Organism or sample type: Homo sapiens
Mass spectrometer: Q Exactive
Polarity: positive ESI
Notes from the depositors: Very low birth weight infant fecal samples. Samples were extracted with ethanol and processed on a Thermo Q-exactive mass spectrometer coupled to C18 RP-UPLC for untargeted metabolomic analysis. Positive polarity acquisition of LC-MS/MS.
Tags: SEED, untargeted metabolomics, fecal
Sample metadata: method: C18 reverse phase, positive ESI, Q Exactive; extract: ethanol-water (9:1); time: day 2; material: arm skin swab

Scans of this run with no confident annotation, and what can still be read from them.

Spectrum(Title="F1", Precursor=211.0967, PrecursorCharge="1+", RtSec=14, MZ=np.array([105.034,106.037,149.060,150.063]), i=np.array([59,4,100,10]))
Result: Tentatively 2-(2-Hydroxyethoxy)ethyl benzoate, O=C(OCCOCCO)c1ccccc1 or a related isomer (C11H14O4, [M+H]+). Likely class: Benzene and substituted derivatives. Estimated probability 0.52.
Peaks:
- 105.034 C7H5O+
- 149.060 C9H9O2+ (loss of C2H6O2)
Candidates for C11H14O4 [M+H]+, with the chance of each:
- 2-(2-Hydroxyethoxy)ethyl benzoate, O=C(OCCOCCO)c1ccccc1, p=44%
- something else, p=56%

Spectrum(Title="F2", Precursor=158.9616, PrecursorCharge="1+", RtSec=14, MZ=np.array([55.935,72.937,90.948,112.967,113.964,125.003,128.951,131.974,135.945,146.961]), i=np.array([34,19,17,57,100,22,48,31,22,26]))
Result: Reads as inorganic or metal-containing ion. Estimated probability 0.80.

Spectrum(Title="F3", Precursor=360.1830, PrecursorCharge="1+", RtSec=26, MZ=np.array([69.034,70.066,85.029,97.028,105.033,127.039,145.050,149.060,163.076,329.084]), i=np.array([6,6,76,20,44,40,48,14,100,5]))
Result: Small ions: 85.029 C4H5O2+, 70.066 C4H8N+, 69.034 C4H5O+.

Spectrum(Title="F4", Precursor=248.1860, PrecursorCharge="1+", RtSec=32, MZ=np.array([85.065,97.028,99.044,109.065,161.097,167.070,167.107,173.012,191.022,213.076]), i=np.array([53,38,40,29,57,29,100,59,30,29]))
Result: Best ion formula, uncertain: C12H26NO4+. Estimated probability 0.58.
Peaks:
- 85.065 C5H9O+
- 97.028 C5H5O2+
- 99.044 C5H7O2+
- 109.065 C7H9O+
- 167.107 C10H15O2+ (loss of C2H11NO2)

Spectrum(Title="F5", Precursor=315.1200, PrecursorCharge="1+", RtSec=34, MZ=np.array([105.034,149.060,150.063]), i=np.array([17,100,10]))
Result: [M+H]+ of C18H18O5, probably Diethylene glycol dibenzoate, O=C(OCCOCCOC(=O)c1ccccc1)c1ccccc1. Estimated probability 0.84.
Peaks:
- 105.034 C7H5O+ benzoyl
- 149.060 C9H9O2+
Candidates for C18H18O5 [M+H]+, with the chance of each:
- Diethylene glycol dibenzoate, O=C(OCCOCCOC(=O)c1ccccc1)c1ccccc1, p=84%
- something else, p=16%

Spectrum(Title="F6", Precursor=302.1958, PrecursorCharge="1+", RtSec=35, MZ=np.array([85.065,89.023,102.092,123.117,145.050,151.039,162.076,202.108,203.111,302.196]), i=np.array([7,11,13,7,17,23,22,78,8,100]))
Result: Best ion formula, uncertain: C15H28NO5+. Estimated probability 0.56.
Peaks:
- 85.065 C5H9O+
- 89.023 C3H5O3+
- 102.092 C5H12NO+
- 123.117 C9H15+
- 145.050 C6H9O4+
- 151.039 C8H7O3+
- 162.076 C6H12NO4+
- 202.108 C9H16NO4+
- 302.196 C15H28NO5+ precursor
Candidates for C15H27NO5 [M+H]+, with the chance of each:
- CC1(C)CC(O)CC(C)(C)N1CCOC(=O)CCC(=O)O, p=22%
- CC1(C)CC(O)CC(C)(C)N1CCOC(=O)CCOC=O, p=8%
- something else, p=70%

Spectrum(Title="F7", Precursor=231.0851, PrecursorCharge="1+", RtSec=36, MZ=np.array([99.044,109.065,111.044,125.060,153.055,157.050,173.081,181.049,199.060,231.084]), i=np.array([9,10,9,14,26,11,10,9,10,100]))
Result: Best ion formula, uncertain: C8H16NaO6+. A better scan would help confirm this. Estimated probability 0.67.
Peaks:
- 99.044 C5H7O2+
- 109.065 C7H9O+
- 111.044 C6H7O2+
- 125.060 C7H9O2+
- 153.055 C8H9O3+ (loss of H7NaO3)
- 157.050 C7H9O4+ (loss of CH7NaO2)
- 173.081 C8H13O4+ (loss of H3NaO2)
- 231.084 C8H16NaO6+ precursor

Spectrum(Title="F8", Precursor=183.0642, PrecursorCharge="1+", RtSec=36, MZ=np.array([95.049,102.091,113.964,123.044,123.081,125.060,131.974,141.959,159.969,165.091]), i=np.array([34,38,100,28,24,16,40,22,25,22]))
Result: Ion C9H11O4+, likely [M+H]+ of C9H10O4; structure open. Much of the strong signal is not assigned to this ion.

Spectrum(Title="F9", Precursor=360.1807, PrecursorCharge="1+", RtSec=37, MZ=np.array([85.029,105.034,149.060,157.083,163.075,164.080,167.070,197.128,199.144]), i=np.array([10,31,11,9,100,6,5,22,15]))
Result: Tentatively Di(propylene glycol) dibenzoate, CC(COCC(C)OC(=O)c1ccccc1)OC(=O)c1ccccc1 or a related isomer (C20H22O5, [M+NH4]+). Estimated probability 0.60.
Peaks:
- 85.029 C4H5O2+
- 105.034 C7H5O+
- 149.060 C9H9O2+
- 163.075 C10H11O2+
- 167.070 C9H11O3+
Candidates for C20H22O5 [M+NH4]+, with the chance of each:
- Di(propylene glycol) dibenzoate, CC(COCC(C)OC(=O)c1ccccc1)OC(=O)c1ccccc1, p=33%
- 2-(2-benzoyloxypropoxy)propyl benzoate, CC(COC(=O)c1ccccc1)OCC(C)OC(=O)c1ccccc1, p=11%
- 3-(3-benzoyloxypropoxy)propyl benzoate, O=C(OCCCOCCCOC(=O)c1ccccc1)c1ccccc1, p=8%
- 2-(1-benzoyloxypropan-2-yloxy)propyl benzoate, CC(COC(=O)c1ccccc1)OC(C)COC(=O)c1ccccc1, p=6%
- something else, p=42%

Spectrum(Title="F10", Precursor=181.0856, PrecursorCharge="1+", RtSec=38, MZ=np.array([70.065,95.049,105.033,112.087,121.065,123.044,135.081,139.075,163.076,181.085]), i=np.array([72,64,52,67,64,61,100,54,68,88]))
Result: Precursor loses H2O to 163.076, C2H2O to 139.075, CH2O2 to 135.081, C2H4O2 to 121.065. Small ions: 70.065 C4H8N+. Often a marker: 70.065 (proline immonium); isomers are possible.

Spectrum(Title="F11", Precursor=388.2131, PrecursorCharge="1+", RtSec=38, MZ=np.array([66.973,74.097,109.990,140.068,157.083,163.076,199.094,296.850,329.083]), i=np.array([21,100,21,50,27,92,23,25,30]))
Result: Best ion formula, uncertain: C22H30NO5+. A better scan would help confirm this.

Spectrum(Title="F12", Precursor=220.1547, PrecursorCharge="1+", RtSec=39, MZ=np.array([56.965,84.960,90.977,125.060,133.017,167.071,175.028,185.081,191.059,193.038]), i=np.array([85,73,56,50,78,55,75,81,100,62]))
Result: Best ion formula, uncertain: C10H22NO4+. A better scan would help confirm this. Much of the strong signal is not assigned to this ion.

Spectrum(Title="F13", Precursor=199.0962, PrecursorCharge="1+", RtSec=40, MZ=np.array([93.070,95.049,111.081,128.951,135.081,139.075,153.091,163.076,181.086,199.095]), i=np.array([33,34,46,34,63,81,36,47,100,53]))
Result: Ion formula C10H15O4+; adduct and structure open. A better scan would help confirm this. Estimated probability 0.97.
Peaks:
- 93.070 C7H9+
- 95.049 C6H7O+
- 111.081 C7H11O+ (loss of C3H4O3)
- 135.081 C9H11O+ (loss of CH2O2 + H2O)
- 139.075 C8H11O2+ (loss of C2H4O2)
- 153.091 C9H13O2+ (loss of CH2O2)
- 163.076 C10H11O2+ (loss of 2 H2O)
- 181.086 C10H13O3+ (loss of H2O)
- 199.095 C10H15O4+ precursor

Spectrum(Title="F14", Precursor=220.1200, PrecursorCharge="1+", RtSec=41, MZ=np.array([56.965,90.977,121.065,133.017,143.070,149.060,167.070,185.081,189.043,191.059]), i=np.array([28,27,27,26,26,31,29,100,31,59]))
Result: Unassigned.

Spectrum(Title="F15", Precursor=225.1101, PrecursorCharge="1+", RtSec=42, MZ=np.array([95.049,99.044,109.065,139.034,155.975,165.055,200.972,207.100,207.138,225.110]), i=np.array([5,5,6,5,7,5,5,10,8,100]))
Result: Ion C10H18NaO4+, likely [M+Na]+ of C10H18O4; structure open. A better scan would help confirm this. Estimated probability 0.76.
Peaks:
- 95.049 C6H7O+
- 99.044 C5H7O2+
- 109.065 C7H9O+
- 207.100 C10H16NaO3+ (loss of H2O)
- 225.110 C10H18NaO4+ precursor

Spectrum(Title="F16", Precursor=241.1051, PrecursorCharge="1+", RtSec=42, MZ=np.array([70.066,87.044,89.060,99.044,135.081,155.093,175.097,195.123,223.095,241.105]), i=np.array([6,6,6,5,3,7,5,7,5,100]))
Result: Precursor loses H2O to 223.095. Small ions: 89.060 C4H9O2+, 87.044 C4H7O2+, 70.066 C4H8N+. Often a marker: 89.060 (polyethylene glycol unit), 70.066 (proline immonium); isomers are possible.

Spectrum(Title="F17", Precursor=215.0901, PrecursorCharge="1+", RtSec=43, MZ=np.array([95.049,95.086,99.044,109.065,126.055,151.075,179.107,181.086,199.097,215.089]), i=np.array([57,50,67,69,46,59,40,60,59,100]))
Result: Candidate ion formulas, none certain: C10H15O5+ (63% of fragment height). Top candidate: [M+H]+ of C10H14O5. If C10H15O5+: assigned ions: 151.075 C9H11O2+, 109.065 C7H9O+, 99.044 C5H7O2+, 95.086 C7H11+, 95.049 C6H7O+. Precursor loses CH2O2 + H2O to 151.075.

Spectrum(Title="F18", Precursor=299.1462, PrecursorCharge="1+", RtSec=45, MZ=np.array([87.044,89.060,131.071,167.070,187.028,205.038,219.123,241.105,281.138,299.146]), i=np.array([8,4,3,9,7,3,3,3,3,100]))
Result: Best ion formula, uncertain: C13H24NaO6+. A better scan would help confirm this. Estimated probability 0.81.
Peaks:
- 87.044 C4H7O2+
- 89.060 C4H9O2+
- 131.071 C6H11O3+
- 219.123 C10H19O5+ (loss of C3H5NaO)
- 241.105 C10H18NaO5+ (loss of C3H6O)
- 281.138 C13H22NaO5+ (loss of H2O)
- 299.146 C13H24NaO6+ precursor

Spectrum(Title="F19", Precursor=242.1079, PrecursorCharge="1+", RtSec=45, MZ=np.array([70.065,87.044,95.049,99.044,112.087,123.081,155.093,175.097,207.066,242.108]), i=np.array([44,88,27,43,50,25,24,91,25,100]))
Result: No confident match or formula.

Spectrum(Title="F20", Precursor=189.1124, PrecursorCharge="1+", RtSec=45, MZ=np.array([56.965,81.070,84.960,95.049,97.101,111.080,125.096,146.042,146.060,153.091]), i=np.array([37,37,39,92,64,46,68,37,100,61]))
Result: Ion C9H17O4+, likely [M+H]+ of C9H16O4; structure open. Estimated probability 0.88.
Peaks:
- 81.070 C6H9+
- 95.049 C6H7O+ (loss of C3H10O3)
- 97.101 C7H13+ (loss of C2H4O4)
- 111.080 C7H11O+ (loss of C2H6O3)
- 153.091 C9H13O2+ (loss of 2 H2O)

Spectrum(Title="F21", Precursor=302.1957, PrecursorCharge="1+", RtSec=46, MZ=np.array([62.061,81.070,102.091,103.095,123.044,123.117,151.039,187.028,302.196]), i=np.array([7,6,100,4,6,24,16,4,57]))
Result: [M+H]+ of C15H27NO5, probably CC1(C)CC(OC(=O)CCC(=O)O)CC(C)(C)N1CCO. Estimated probability 0.71.
Peaks:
- 62.061 C2H8NO+
- 81.070 C6H9+
- 102.091 C5H12NO+
- 123.044 C7H7O2+
- 123.117 C9H15+
- 151.039 C8H7O3+
- 302.196 C15H28NO5+ precursor
Candidates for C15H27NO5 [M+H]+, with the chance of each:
- CC1(C)CC(OC(=O)CCC(=O)O)CC(C)(C)N1CCO, p=71%
- something else, p=29%

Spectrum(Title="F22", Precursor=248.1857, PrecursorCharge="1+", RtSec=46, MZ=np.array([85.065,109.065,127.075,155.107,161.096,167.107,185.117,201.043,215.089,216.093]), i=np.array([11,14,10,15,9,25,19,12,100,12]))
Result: Ion C12H26NO4+, likely [M+NH4]+ of C12H22O4; structure open.

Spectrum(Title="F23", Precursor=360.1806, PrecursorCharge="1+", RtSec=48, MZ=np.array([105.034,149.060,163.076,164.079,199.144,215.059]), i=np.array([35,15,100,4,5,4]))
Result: Tentatively Di(propylene glycol) dibenzoate, CC(COCC(C)OC(=O)c1ccccc1)OC(=O)c1ccccc1 (C20H22O5, [M+NH4]+). Likely class: Benzene and substituted derivatives. Estimated probability 0.61.
Peaks:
- 105.034 C7H5O+
- 149.060 C9H9O2+
- 163.076 C10H11O2+
Candidates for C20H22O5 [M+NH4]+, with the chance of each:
- Di(propylene glycol) dibenzoate, CC(COCC(C)OC(=O)c1ccccc1)OC(=O)c1ccccc1, p=61%
- 2-(2-benzoyloxypropoxy)propyl benzoate, CC(COC(=O)c1ccccc1)OCC(C)OC(=O)c1ccccc1, p=14%
- 2-(1-benzoyloxypropan-2-yloxy)propyl benzoate, CC(COC(=O)c1ccccc1)OC(C)COC(=O)c1ccccc1, p=6%
- 3-(3-benzoyloxypropoxy)propyl benzoate, O=C(OCCCOCCCOC(=O)c1ccccc1)c1ccccc1, p=4%
- something else, p=15%

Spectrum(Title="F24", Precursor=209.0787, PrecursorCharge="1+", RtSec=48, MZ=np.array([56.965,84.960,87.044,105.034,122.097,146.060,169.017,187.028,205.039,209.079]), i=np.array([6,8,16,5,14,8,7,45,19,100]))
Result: Ion formula C9H14NaO4+; adduct and structure open. Another ion of the same compound would help confirm this.

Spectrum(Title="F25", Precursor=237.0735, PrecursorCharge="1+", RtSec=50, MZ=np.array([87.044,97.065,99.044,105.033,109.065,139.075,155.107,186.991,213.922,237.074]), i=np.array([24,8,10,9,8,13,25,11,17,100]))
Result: Ion C10H14NaO5+, likely [M+Na]+ of C10H14O5; structure open. A better scan would help confirm this. Estimated probability 0.73.
Peaks:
- 87.044 C4H7O2+
- 97.065 C6H9O+
- 99.044 C5H7O2+
- 105.033 C7H5O+
- 109.065 C7H9O+
- 139.075 C8H11O2+ (loss of C2H3NaO3)
- 237.074 C10H14NaO5+ precursor

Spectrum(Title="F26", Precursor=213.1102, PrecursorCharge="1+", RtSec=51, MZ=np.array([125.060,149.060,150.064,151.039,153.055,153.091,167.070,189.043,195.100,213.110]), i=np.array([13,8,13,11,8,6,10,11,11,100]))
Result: Best ion formula, uncertain: C9H18NaO4+. This spectrum alone may not be enough to confirm it.

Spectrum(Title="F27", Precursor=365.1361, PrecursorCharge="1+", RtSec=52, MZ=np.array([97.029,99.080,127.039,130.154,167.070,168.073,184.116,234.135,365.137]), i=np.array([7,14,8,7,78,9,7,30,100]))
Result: Best ion formula, uncertain: C20H22NaO5+. A better scan would help confirm this. Estimated probability 0.66.
Peaks:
- 97.029 C5H5O2+
- 99.080 C6H11O+
- 127.039 C6H7O3+
- 167.070 C9H11O3+
- 365.137 C20H22NaO5+ precursor

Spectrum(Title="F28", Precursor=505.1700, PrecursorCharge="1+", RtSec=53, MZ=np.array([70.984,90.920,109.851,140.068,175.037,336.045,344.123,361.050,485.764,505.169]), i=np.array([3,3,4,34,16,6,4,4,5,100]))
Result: Best ion formula, uncertain: C23H30NaO11+. A better scan would help confirm this.

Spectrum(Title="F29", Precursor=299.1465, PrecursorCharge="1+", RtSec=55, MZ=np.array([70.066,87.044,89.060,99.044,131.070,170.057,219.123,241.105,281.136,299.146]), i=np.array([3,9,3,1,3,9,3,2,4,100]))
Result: Precursor loses H2O to 281.136. Small ions: 89.060 C4H9O2+, 87.044 C4H7O2+, 70.066 C4H8N+. Often a marker: 89.060 (polyethylene glycol unit), 70.066 (proline immonium); isomers are possible.

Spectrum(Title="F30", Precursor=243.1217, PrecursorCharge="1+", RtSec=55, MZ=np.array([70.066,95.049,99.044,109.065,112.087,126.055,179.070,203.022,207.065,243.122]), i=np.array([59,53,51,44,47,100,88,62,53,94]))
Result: Small ions: 70.066 C4H8N+. Often a marker: 70.066 (proline immonium); isomers are possible.

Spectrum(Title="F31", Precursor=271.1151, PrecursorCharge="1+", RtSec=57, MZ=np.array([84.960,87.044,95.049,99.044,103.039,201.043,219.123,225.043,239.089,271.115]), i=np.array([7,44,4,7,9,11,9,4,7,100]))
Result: Best ion formula, uncertain: C11H20NaO6+. Estimated probability 0.53.
Peaks:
- 87.044 C4H7O2+
- 95.049 C6H7O+
- 99.044 C5H7O2+
- 103.039 C4H7O3+
- 219.123 C10H19O5+ (loss of CHNaO)
- 239.089 C10H16NaO5+ (loss of CH4O)
- 271.115 C11H20NaO6+ precursor

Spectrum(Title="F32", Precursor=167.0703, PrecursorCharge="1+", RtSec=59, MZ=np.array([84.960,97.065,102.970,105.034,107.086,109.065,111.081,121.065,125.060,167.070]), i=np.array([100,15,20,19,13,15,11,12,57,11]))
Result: Ion formula C9H11O3+; adduct and structure open. Estimated probability 1.00.
Peaks:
- 97.065 C6H9O+ (loss of C3H2O2)
- 105.034 C7H5O+ (loss of C2H6O2)
- 109.065 C7H9O+ (loss of C2H2O2)
- 111.081 C7H11O+ (loss of C2O2)
- 121.065 C8H9O+ (loss of CH2O2)
- 125.060 C7H9O2+ (loss of C2H2O)
- 167.070 C9H11O3+ precursor

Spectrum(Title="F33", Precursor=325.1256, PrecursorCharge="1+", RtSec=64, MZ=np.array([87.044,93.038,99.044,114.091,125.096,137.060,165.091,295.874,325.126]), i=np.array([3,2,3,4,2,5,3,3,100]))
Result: Best ion formula, uncertain: C14H22NaO7+. A better scan would help confirm this. Estimated probability 0.70.
Peaks:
- 87.044 C4H7O2+
- 99.044 C5H7O2+
- 137.060 C8H9O2+
- 165.091 C10H13O2+
- 325.126 C14H22NaO7+ precursor

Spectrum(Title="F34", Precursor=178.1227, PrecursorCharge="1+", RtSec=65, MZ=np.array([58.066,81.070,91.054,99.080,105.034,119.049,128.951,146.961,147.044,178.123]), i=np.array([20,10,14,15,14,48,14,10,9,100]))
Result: Tentatively trimethyl(phenacyl)azanium, C[N+](C)(C)CC(=O)c1ccccc1 or a related isomer (C11H16NO, [M]+). Estimated probability 0.51.
Peaks:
- 58.066 C3H8N+
- 81.070 C6H9+ (loss of C5H7NO)
- 91.054 C7H7+ (loss of C4H9NO)
- 99.080 C6H11O+ (loss of C5H5N)
- 105.034 C7H5O+ (loss of C4H11N)
- 119.049 C8H7O+ (loss of C3H9N)
- 178.123 C11H16NO+ precursor
Candidates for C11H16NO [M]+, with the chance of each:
- trimethyl(phenacyl)azanium, C[N+](C)(C)CC(=O)c1ccccc1, p=48%
- something else, p=52%
